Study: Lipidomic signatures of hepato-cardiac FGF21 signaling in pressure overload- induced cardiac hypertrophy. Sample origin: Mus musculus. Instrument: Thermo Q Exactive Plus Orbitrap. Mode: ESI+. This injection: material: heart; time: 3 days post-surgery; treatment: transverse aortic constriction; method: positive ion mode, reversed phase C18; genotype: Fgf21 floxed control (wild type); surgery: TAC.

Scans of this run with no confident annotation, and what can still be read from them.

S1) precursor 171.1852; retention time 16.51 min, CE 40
w (<5%) at m/z 171.1843 [precursor] 111.0806 111.0924 58.0660.
m (5-20%) at m/z 89.0715 55.0551 [C4H7+] 72.0815 [C4H10N+] 83.0862 [C6H11+] 128.1435 [C8H18N+].
s (20-50%) at m/z 72.0451.
vs (>50%) at m/z 100.1125 [C6H14N+].
ID: C10H23N2+; most likely C10H22N2 as [M+H]+. No structure assigned. (p = 0.88) The spectrum may be mixed.

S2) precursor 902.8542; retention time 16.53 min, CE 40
m (5-20%) at m/z 93.0704 [C7H9+] 629.5498 83.0862 [C6H11+] 109.1014 [C8H13+] 121.1013 [C9H13+].
s (20-50%) at m/z 67.0550 [C5H7+] 81.0705 [C6H9+] 95.0860 [C7H11+] 601.5180 605.5488 [C39H73O4+] 69.0707 [C5H9+] 79.0549 [C6H7+].
vs (>50%) at m/z 603.5344 [C39H71O4+] 579.5343 [C37H71O4+].
ID: Ion formula probably C58H112NO5+.

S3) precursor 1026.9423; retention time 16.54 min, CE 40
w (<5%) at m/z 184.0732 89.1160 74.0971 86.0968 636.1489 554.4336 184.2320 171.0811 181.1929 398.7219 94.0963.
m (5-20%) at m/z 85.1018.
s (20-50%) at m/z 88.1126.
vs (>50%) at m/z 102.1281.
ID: Fragments with one fitting formula: 102.1281 C6H16N+, 88.1126 C5H14N+, 85.1018 C6H13+. No formula scored well. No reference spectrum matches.

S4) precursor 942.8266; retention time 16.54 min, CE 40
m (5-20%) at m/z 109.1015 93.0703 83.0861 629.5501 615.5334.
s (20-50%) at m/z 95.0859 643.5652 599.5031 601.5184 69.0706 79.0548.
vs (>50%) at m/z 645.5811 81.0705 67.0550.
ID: Fragments with one fitting formula: 109.1015 C8H13+, 95.0859 C7H11+, 93.0703 C7H9+, 83.0861 C6H11+, 81.0705 C6H9+, 79.0548 C6H7+, 69.0706 C5H9+, 67.0550 C5H7+. No formula scored well. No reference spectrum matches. The spectrum may be mixed.

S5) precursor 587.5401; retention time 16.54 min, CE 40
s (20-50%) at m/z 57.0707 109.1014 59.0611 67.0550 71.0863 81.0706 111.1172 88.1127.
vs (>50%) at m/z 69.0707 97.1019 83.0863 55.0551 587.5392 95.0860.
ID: Fragments with one fitting formula: 111.1172 C8H15+, 109.1014 C8H13+, 97.1019 C7H13+, 95.0860 C7H11+, 88.1127 C5H14N+, 83.0863 C6H11+, 81.0706 C6H9+, 71.0863 C5H11+, 69.0707 C5H9+, 67.0550 C5H7+, 59.0611 C2H7N2+, 57.0707 C4H9+, 55.0551 C4H7+. No formula scored well. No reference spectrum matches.

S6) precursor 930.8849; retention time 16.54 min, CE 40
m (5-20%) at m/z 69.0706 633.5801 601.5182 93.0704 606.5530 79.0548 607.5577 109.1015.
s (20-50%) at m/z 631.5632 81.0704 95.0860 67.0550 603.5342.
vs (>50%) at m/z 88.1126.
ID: Fragments with one fitting formula: 109.1015 C8H13+, 95.0860 C7H11+, 93.0704 C7H9+, 88.1126 C5H14N+, 81.0704 C6H9+, 79.0548 C6H7+, 69.0706 C5H9+, 67.0550 C5H7+. No formula scored well. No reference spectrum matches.

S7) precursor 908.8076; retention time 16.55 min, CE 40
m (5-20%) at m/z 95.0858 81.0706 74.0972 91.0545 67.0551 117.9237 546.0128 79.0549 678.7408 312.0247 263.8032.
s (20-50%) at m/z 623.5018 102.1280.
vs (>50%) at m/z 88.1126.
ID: Fragments with one fitting formula: 102.1280 C6H16N+, 95.0858 C7H11+, 91.0545 C7H7+, 88.1126 C5H14N+, 81.0706 C6H9+, 79.0549 C6H7+, 74.0972 C4H12N+, 67.0551 C5H7+. No formula scored well. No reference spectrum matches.

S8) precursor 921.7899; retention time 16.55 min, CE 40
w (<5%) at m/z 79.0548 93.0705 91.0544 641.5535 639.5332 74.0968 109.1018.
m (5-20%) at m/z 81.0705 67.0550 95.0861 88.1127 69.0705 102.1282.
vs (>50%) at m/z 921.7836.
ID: Fragments with one fitting formula: 109.1018 C8H13+, 102.1282 C6H16N+, 95.0861 C7H11+, 93.0705 C7H9+, 91.0544 C7H7+, 88.1127 C5H14N+, 81.0705 C6H9+, 79.0548 C6H7+, 74.0968 C4H12N+, 69.0705 C5H9+, 67.0550 C5H7+. No formula scored well. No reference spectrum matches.

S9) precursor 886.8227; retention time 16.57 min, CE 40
m (5-20%) at m/z 599.5011 81.0705 [C6H9+] 67.0550 [C5H7+] 95.0859 [C7H11+] 563.5388 [C37H71O3+] 587.5380 [C39H71O3+] 69.0707 [C5H9+] 83.0861 [C6H11+] 613.5550 [C41H73O3+] 591.5721 [C39H75O3+] 93.0704 [C7H9+].
s (20-50%) at m/z 71.0863 [C5H11+] 85.1018 [C6H13+].
vs (>50%) at m/z 589.5547 [C39H73O3+].
ID: Ion formula probably C57H108NO5+.

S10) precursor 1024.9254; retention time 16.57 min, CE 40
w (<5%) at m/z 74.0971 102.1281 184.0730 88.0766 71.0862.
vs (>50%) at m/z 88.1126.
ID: Ion formula probably C66H122NO6+. A better scan would help confirm this. (p = 0.70)

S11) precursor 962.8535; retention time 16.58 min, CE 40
m (5-20%) at m/z 71.0863 [C5H11+] 81.0704 [C6H9+] 74.0971 88.1127 91.0548 [C7H7+] 95.0859 [C7H11+] 311.2365 [C22H31O+].
s (20-50%) at m/z 85.1018 [C6H13+] 69.0706 [C5H9+] 83.0862 [C6H11+] 97.1016 [C7H13+] 67.0550 [C5H7+].
vs (>50%) at m/z 102.1281 617.5868 [C41H77O3+].
ID: Ion formula probably C63H112NO5+. (p = 0.56)

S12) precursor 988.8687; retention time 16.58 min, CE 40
m (5-20%) at m/z 69.0706 [C5H9+] 83.0862 [C6H11+] 97.1016 [C7H13+] 81.0705 [C6H9+] 691.6013 [C47H79O3+] 95.0860 [C7H11+] 91.0548 [C7H7+] 88.1127 74.0971 79.0549 [C6H7+] 71.0863 [C5H11+].
s (20-50%) at m/z 643.6017 [C43H79O3+] 85.1018 [C6H13+].
vs (>50%) at m/z 102.1281.
ID: Ion formula probably C65H114NO5+. (p = 0.81)

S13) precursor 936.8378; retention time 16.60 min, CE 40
m (5-20%) at m/z 67.0543 [C5H7+] 81.0697 [C6H9+] 651.5332 [C43H71O4+] 91.0548 [C7H7+] 95.0860 [C7H11+] 69.0699 [C5H9+] 102.1281 83.0853 [C6H11+] 79.0549 [C6H7+] 93.0704 [C7H9+].
s (20-50%) at m/z 71.0855 [C5H11+] 85.1009 [C6H13+] 637.5548 [C43H73O3+].
vs (>50%) at m/z 591.5707 [C39H75O3+].
ID: Ion formula probably C61H110NO5+.

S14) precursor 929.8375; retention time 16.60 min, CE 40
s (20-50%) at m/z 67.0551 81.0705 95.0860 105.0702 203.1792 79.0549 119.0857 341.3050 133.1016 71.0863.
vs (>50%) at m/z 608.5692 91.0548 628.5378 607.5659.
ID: The ion is C59H110NO6+. Likely class: Glycerolipids. What was isolated is the M+1 isotope of that ion. (p = 0.97)

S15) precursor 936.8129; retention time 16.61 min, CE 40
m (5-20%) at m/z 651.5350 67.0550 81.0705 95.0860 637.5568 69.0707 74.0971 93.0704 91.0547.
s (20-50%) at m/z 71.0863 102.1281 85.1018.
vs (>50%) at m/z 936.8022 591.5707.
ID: Fragments with one fitting formula: 102.1281 C6H16N+, 95.0860 C7H11+, 93.0704 C7H9+, 91.0547 C7H7+, 85.1018 C6H13+, 81.0705 C6H9+, 74.0971 C4H12N+, 71.0863 C5H11+, 69.0707 C5H9+, 67.0550 C5H7+. No formula scored well. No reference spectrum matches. The spectrum may be mixed.

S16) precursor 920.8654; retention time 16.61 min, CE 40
s (20-50%) at m/z 93.0701 [C7H9+] 311.2328 381.2364 91.0547 [C7H7+] 79.0552 [C6H7+] 616.3010 93.9256 109.1013 [C8H13+] 224.1668.
vs (>50%) at m/z 88.1126 81.0705 [C6H9+] 69.0705 [C5H9+] 102.1280 67.0548 [C5H7+].
ID: Ion formula probably C58H114NO6+. (p = 0.73)

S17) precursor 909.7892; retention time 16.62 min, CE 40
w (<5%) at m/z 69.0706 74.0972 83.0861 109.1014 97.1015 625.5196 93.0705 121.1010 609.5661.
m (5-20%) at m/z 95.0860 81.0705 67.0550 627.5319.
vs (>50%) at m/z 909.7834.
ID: Fragments with one fitting formula: 121.1010 C9H13+, 109.1014 C8H13+, 97.1015 C7H13+, 95.0860 C7H11+, 93.0705 C7H9+, 83.0861 C6H11+, 81.0705 C6H9+, 74.0972 C4H12N+, 69.0706 C5H9+, 67.0550 C5H7+. No formula scored well. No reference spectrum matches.

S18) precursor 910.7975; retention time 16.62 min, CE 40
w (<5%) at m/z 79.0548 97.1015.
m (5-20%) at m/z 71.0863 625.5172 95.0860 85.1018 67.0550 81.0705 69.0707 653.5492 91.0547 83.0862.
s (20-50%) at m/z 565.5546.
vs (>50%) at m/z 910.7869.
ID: Ion formula probably C57H106NaO6+. The spectrum may be mixed.

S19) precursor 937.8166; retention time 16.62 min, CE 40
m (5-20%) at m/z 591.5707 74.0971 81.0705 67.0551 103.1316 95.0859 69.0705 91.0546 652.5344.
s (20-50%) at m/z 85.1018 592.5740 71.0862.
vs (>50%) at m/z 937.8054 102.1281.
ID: Fragments with one fitting formula: 102.1281 C6H16N+, 95.0859 C7H11+, 91.0546 C7H7+, 85.1018 C6H13+, 81.0705 C6H9+, 74.0971 C4H12N+, 71.0862 C5H11+, 69.0705 C5H9+, 67.0551 C5H7+. No formula scored well. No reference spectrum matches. The spectrum may be mixed.

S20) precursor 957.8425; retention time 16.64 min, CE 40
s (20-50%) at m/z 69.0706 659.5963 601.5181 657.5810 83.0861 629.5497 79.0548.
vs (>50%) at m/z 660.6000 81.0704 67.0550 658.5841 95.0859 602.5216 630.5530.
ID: Fragments with one fitting formula: 95.0859 C7H11+, 83.0861 C6H11+, 81.0704 C6H9+, 79.0548 C6H7+, 69.0706 C5H9+, 67.0550 C5H7+. No formula scored well. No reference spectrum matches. The spectrum may be mixed.

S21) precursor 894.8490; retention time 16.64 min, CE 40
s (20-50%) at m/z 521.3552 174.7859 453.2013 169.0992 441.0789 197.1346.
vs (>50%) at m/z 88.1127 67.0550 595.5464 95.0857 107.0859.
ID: Ion formula probably C56H112NO6+.

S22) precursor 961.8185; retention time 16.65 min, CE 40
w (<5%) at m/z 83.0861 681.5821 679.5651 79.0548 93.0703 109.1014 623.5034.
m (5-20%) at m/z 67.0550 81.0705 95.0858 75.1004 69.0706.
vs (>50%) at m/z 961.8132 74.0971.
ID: Fragments with one fitting formula: 95.0858 C7H11+, 81.0705 C6H9+, 74.0971 C4H12N+, 69.0706 C5H9+, 67.0550 C5H7+. No formula scored well. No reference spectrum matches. The spectrum may be mixed.

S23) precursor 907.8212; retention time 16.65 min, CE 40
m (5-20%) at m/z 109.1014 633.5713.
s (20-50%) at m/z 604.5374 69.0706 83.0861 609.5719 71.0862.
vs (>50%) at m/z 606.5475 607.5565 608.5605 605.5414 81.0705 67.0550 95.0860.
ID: Fragments with one fitting formula: 109.1014 C8H13+, 95.0860 C7H11+, 83.0861 C6H11+, 81.0705 C6H9+, 71.0862 C5H11+, 69.0706 C5H9+, 67.0550 C5H7+. No formula scored well. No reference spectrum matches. The spectrum may be mixed.

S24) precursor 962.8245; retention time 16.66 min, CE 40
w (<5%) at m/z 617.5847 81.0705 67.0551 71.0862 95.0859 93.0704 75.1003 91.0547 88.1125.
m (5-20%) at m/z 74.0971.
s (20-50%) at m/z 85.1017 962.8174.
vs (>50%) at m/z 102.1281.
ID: Fragments with one fitting formula: 102.1281 C6H16N+, 85.1017 C6H13+, 74.0971 C4H12N+. No formula scored well. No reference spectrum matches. The spectrum may be mixed.

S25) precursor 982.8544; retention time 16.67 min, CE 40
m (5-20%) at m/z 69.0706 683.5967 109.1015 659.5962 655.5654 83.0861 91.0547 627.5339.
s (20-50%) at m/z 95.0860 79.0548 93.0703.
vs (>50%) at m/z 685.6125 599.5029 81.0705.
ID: Fragments with one fitting formula: 109.1015 C8H13+, 95.0860 C7H11+, 93.0703 C7H9+, 91.0547 C7H7+, 83.0861 C6H11+, 81.0705 C6H9+, 79.0548 C6H7+, 69.0706 C5H9+. No formula scored well. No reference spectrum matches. The spectrum may be mixed.

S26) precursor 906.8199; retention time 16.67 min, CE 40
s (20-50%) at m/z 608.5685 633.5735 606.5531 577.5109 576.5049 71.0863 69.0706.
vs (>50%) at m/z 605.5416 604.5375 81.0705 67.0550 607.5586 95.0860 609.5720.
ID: Fragments with one fitting formula: 95.0860 C7H11+, 81.0705 C6H9+, 71.0863 C5H11+, 69.0706 C5H9+, 67.0550 C5H7+. No formula scored well. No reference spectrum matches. The spectrum may be mixed.

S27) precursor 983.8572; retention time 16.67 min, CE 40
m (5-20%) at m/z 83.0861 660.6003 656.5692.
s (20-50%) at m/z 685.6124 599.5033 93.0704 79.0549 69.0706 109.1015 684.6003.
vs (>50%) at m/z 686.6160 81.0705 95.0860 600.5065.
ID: Fragments with one fitting formula: 109.1015 C8H13+, 95.0860 C7H11+, 93.0704 C7H9+, 83.0861 C6H11+, 81.0705 C6H9+, 79.0549 C6H7+, 69.0706 C5H9+. No formula scored well. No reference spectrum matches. The spectrum may be mixed.

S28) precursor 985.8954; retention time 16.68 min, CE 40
s (20-50%) at m/z 601.5109 [C38H67NO4+•] 79.0548 [C6H7+] 69.0706 [C5H9+] 93.0704 [C7H9+] 109.1015 [C8H13+] 685.6012 [C44H79NO4+•] 83.0861 [C6H11+] 602.5108 96.0893.
vs (>50%) at m/z 81.0704 [C6H9+] 687.6176 [C44H81NO4+•] 688.6270 [C44H82NO4+] 95.0860 [C7H11+] 686.6140 [C44H80NO4+].
ID: Ion formula probably C62H117N2O6+. Another ion of the same compound would help confirm this. (p = 0.57)

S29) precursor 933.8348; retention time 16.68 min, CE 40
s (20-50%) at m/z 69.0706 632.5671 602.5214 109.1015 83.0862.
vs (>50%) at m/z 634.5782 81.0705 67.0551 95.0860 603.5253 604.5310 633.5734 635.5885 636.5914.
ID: Fragments with one fitting formula: 109.1015 C8H13+, 95.0860 C7H11+, 83.0862 C6H11+, 81.0705 C6H9+, 69.0706 C5H9+, 67.0551 C5H7+. No formula scored well. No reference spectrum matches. The spectrum may be mixed.
